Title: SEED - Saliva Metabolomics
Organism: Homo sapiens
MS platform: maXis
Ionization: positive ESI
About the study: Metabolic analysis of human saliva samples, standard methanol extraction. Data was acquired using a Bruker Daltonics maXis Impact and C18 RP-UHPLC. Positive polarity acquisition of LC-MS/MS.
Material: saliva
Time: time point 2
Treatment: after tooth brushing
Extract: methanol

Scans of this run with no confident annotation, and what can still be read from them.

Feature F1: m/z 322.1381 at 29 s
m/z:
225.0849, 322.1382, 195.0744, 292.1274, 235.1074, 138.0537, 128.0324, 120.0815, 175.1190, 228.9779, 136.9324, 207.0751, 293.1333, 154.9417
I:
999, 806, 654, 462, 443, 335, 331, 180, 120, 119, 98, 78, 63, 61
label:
-, C13H21N3NaO5+ precursor, -, C12H19N3NaO4+ loss of CH2O, -, -, -, C8H10N+, C9H16N2Na+, -, -, -, -, -
ID: Tentatively Ser-Pro-Pro, NC(CO)C(=O)N1CCCC1C(=O)N1CCCC1C(=O)O or a related isomer (C13H21N3O5, [M+Na]+).
Structure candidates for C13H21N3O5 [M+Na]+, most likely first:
- Ser-Pro-Pro, NC(CO)C(=O)N1CCCC1C(=O)N1CCCC1C(=O)O, p=0.67
- Pro-Ser-Pro, O=C(NC(CO)C(=O)N1CCCC1C(=O)O)C1CCCN1, p=0.03
- none of these, p=0.30

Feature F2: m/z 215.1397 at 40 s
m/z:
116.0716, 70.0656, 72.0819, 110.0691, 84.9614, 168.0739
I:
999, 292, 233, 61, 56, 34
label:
C5H10NO2+ loss of C5H9NO, C4H8N+, C4H10N+, -, -, -
ID: Likely Valylproline, CC(C)C(N)C(=O)N1CCCC1C(=O)O or a close isomer (C10H18N2O3, [M+H]+). Class: Carboxylic acids and derivatives.
Structure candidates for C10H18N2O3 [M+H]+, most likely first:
- Valylproline, CC(C)C(N)C(=O)N1CCCC1C(=O)O, p=0.75
- none of these, p=0.25

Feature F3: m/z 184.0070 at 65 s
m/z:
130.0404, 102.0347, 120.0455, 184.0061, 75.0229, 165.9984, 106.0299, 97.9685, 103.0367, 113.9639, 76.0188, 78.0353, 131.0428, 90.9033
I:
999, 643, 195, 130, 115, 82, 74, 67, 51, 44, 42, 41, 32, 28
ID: Composition C7H6NO3S+; not identified further.

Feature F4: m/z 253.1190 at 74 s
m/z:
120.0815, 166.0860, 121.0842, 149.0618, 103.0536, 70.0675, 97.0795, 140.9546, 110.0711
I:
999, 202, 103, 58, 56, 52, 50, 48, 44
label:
C8H10N+, C9H12NO2+ loss of C3H5NO2, -, -, C8H7+, -, -, -, -
ID: Tentatively Ser-phe, NC(CO)C(=O)NC(Cc1ccccc1)C(=O)O or a related isomer (C12H16N2O4, [M+H]+).
Structure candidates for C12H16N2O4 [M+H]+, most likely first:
- Ser-phe, NC(CO)C(=O)NC(Cc1ccccc1)C(=O)O, p=0.67
- none of these, p=0.33

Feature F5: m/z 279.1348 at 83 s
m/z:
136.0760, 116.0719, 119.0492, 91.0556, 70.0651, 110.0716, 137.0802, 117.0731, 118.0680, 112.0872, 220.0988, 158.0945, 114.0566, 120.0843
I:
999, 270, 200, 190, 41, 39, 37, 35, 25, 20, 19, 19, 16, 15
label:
C8H10NO+, C5H10NO2+, C8H7O+, C7H7+, C4H8N+, -, -, -, -, -, -, -, -, -
ID: Likely tyrosyl-proline, NC(Cc1ccc(O)cc1)C(=O)N1CCCC1C(=O)O or a close isomer (C14H18N2O4, [M+H]+). Class: Carboxylic acids and derivatives.
Structure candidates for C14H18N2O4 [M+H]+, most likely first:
- tyrosyl-proline, NC(Cc1ccc(O)cc1)C(=O)N1CCCC1C(=O)O, p=0.77
- none of these, p=0.23

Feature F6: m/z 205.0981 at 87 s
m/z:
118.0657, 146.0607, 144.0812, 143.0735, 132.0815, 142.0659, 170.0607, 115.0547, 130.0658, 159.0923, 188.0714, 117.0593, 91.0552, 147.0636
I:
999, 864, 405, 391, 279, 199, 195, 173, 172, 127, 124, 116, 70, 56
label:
C8H8N+ loss of C3H5NO2, C9H8NO+ loss of C2H5NO, C10H10N+ loss of CH3NO2, -, C9H10N+ loss of C2H3NO2, C10H8N+ loss of CH5NO2, C11H8NO+ loss of H2O + NH3, C9H7+ loss of C2H6N2O2, C9H8N+ indolylmethyl (quinolinium), C10H11N2+ tryptophan immonium, C11H10NO2+ loss of NH3, -, C7H7+, -
ID: [M+H]+ of C11H12N2O2, probably Tryptophan, NC(Cc1c[nH]c2ccccc12)C(=O)O. Class: Indoles and derivatives.
Structure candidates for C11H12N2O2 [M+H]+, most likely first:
- Tryptophan, NC(Cc1c[nH]c2ccccc12)C(=O)O, p=0.72
- none of these, p=0.28

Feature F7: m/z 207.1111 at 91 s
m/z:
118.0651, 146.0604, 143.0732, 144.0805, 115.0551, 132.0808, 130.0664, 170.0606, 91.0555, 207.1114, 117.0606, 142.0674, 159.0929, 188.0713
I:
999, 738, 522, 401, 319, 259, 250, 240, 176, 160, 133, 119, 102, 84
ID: Composition C9H16N2NaO2+; not identified further. This ion alone may not settle the call. Some main peaks are unassigned, so the spectrum may be mixed.

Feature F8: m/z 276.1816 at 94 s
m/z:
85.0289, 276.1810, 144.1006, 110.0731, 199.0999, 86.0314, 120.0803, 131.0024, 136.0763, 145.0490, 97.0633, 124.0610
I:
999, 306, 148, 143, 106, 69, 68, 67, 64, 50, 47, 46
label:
C4H5O2+, C13H26NO5+ precursor, C7H14NO2+, -, -, -, C8H10N+, -, C8H10NO+, C6H9O4+, C6H9O+, C3H10NO4+
ID: Likely the lipid CAR 6:0;O (C13H25NO5, [M+H]+).
